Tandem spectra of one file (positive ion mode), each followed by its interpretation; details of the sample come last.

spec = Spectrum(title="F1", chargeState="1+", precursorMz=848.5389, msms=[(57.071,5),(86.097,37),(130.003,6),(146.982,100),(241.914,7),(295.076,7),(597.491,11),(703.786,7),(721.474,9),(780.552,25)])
Best ion formula, uncertain: C45H80NNaO10P+. This ion alone may not settle the call. It comes off at 8.2 min.
Annotated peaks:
- 57.071 C4H9+
- 86.097 C5H12N+
- 146.982 C2H5NaO4P+
- 295.076 C21H11O2+

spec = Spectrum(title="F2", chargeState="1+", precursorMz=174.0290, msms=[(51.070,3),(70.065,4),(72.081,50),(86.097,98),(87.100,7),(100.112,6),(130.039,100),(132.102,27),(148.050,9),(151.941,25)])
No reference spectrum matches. No confident formula. Neutral losses: CO2 to 130.039. Low-mass fragments fit 130.039 C7H4N3+. It comes off at 8.2 min.

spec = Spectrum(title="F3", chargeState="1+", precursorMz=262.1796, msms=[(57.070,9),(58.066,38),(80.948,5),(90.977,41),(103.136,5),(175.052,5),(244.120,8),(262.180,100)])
Best ion formula, uncertain: C16H24NO2+. This scan alone may not settle the call. It comes off at 8.3 min.
